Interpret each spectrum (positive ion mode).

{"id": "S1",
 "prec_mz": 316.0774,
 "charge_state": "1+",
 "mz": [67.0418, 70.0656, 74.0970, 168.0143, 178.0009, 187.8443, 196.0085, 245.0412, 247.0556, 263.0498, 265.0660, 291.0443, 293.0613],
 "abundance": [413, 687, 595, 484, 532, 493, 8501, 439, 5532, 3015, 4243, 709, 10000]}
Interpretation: By mass alone: 74.0970 C4H12N+, 70.0656 C4H8N+. Formula: undetermined. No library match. Retention time: 41 s.

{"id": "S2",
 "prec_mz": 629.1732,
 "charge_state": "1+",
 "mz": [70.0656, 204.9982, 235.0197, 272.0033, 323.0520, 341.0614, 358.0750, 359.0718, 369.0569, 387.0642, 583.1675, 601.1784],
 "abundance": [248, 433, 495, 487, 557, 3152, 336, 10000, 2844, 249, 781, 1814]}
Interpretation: Mass differences fit CO to 601.1784. Formula: undetermined. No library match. Retention time: 62 s.

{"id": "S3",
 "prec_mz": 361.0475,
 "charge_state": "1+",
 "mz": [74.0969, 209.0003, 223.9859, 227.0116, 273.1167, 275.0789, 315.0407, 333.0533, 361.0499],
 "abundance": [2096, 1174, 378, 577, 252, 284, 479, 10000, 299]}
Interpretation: Mass differences fit CO to 333.0533. By mass alone: 74.0969 C4H12N+. Formula: undetermined. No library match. Retention time: 69 s.

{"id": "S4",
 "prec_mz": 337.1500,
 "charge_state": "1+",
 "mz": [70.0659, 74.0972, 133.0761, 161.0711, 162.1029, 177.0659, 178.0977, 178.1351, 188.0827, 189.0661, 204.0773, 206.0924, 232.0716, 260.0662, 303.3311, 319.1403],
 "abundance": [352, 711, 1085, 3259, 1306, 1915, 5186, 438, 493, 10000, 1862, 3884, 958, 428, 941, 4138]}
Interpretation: Mass differences fit H2O to 319.1403. Candidate ion formulas, none certain: C15H21N4O5+ 0.50. Top candidate: [M+H]+ of C15H20N4O5. If C15H21N4O5+: assigned ions: 319.1403 C15H19N4O4+, 206.0924 C10H12N3O2+, 189.0661 C10H9N2O2+, 178.0977 C9H12N3O+, 177.0659 C9H9N2O2+, 161.0711 C9H9N2O+. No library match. Retention time: 85 s.

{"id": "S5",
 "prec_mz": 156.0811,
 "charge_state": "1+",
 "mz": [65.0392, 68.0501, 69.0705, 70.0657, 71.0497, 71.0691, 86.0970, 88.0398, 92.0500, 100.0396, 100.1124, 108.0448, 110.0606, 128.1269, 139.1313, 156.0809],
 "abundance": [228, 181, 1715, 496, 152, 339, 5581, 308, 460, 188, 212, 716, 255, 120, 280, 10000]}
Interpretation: Formula: undetermined. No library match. Retention time: 90 s.

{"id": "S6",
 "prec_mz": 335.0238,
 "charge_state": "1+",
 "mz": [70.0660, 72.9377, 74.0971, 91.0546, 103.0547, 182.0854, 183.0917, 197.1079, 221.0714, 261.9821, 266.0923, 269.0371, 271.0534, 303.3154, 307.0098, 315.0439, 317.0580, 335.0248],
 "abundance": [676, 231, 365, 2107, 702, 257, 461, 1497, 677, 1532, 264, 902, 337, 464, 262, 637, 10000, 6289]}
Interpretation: By mass alone: 103.0547 C8H7+, 91.0546 C7H7+. Formula: undetermined. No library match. Retention time: 108 s.

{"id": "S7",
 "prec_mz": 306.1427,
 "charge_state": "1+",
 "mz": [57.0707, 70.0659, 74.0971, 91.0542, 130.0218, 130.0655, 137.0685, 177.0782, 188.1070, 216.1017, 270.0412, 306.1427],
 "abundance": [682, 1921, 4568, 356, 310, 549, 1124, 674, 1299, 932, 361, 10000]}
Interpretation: By mass alone: 91.0542 C7H7+. Formula: undetermined. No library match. Retention time: 110 s.

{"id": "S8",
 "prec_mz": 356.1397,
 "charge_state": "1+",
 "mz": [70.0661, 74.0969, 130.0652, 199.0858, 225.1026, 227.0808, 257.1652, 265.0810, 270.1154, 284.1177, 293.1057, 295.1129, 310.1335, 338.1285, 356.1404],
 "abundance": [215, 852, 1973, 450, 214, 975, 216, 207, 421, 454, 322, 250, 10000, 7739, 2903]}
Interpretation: Mass differences fit H2O to 338.1285. Fragments: 338.1285 C22H16N3O+, 130.0652 C9H8N+. C22H18N3O2+; most likely C22H17N3O2 as [M+H]+. No structure assigned. Retention time: 178 s.

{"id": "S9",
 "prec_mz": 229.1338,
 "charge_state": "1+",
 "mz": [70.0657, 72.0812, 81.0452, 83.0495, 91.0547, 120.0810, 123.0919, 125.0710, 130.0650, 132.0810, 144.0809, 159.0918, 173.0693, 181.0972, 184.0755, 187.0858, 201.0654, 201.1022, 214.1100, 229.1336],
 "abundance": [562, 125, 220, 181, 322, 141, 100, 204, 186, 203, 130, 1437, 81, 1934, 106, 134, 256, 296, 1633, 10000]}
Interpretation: Mass differences fit C2H4 to 201.1022. Fragments: 159.0918 C10H11N2+, 70.0657 C4H8N+. Composition C14H17N2O+; not identified further. Confidence 0.99. Retention time: 198 s.

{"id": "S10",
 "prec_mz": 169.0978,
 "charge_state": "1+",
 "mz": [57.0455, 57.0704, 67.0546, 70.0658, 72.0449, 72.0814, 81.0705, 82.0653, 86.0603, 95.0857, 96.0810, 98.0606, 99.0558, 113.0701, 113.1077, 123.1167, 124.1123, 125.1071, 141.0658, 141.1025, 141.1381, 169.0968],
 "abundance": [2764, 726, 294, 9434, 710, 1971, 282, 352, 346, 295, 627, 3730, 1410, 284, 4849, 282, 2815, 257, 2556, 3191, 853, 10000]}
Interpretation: Mass differences fit CO to 141.1025, C2H4 to 141.0658. Fragment formulas: 141.1025 C7H13N2O+, 141.0658 C6H9N2O2+, 113.1077 C6H13N2+, 98.0606 C5H8NO+, 70.0658 C4H8N+, 57.0455 C2H5N2+. [M+H]+ of C8H12N2O2; best candidate, uncertain: Cyclo(-Ala-Pro), CC1N=C(O)C2CCCN2C1=O. Confidence 0.64. Retention time: 255 s.
Ranked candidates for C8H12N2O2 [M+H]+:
- Cyclo(-Ala-Pro), CC1N=C(O)C2CCCN2C1=O (0.64)
- 3-methyl-6-propan-2-ylidenepiperazine-2,5-dione, CC(C)=C1NC(=O)C(C)NC1=O (0.03)
- other (0.33)

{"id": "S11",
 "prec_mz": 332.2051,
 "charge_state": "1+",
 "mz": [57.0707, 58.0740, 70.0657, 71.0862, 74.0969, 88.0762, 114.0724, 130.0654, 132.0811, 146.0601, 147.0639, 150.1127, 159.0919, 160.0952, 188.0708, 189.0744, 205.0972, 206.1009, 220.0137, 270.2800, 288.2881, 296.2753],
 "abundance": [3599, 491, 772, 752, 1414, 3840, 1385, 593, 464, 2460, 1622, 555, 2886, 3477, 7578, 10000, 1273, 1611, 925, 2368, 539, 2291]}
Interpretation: Composition C19H27N2O3+; not identified further. Likely class: Carboxylic acids and derivatives. What was isolated is the M+1 isotope of that ion. Confidence 0.95. Retention time: 262 s.

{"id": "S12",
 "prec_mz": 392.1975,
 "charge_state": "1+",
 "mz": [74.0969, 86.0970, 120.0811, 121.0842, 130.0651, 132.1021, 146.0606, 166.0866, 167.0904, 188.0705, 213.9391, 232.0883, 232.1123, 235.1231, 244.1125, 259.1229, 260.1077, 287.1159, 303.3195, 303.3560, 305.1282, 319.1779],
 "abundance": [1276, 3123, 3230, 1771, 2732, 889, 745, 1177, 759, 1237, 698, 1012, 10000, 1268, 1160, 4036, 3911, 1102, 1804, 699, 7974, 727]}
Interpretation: Fragment formulas: 305.1282 C19H17N2O2+, 259.1229 C18H15N2+, 232.1123 C17H14N+. C23H26N3O3+; most likely C23H25N3O3 as [M+H]+. No structure assigned. Confidence 0.78. Retention time: 270 s.

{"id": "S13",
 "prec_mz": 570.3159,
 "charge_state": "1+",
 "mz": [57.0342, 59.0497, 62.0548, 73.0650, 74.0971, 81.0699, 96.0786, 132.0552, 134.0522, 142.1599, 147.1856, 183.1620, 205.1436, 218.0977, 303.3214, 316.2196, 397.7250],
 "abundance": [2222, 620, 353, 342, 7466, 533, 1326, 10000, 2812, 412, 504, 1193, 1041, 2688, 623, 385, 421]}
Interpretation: By mass alone: 81.0699 C6H9+, 59.0497 C3H7O+. Formula: undetermined. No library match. Retention time: 271 s.

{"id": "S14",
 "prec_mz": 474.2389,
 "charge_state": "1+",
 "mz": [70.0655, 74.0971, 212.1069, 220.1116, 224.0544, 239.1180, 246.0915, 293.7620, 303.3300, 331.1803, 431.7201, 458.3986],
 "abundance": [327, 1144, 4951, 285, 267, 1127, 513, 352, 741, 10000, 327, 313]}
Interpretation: Candidate ion formulas, none certain: C28H32N3O4+ 0.48. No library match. Retention time: 272 s.

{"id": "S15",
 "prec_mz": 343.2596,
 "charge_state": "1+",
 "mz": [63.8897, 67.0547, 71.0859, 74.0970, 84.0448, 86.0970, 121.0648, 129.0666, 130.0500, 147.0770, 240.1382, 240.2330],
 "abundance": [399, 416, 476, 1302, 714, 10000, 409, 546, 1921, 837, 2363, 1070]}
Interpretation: Main product ions: 240.2330 C15H30NO+, 147.0770 C5H11N2O3+, 130.0500 C5H8NO3+, 86.0970 C5H12N+, 84.0448 C4H6NO+, 74.0970 C4H12N+. Best ion formula, uncertain: C18H35N2O4+. Confidence 0.84. Retention time: 281 s.

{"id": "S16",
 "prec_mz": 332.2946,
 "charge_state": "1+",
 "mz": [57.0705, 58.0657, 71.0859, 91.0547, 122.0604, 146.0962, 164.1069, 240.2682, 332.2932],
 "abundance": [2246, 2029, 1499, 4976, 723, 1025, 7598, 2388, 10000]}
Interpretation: By mass alone: 164.1069 C10H14NO+, 91.0547 C7H7+, 57.0705 C4H9+. Formula: undetermined. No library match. Retention time: 341 s.

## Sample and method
Sample origin: Bacillus subtilis
Treatment: untreated control
Data set: ChemProp2-Xenobiotic Metabolism
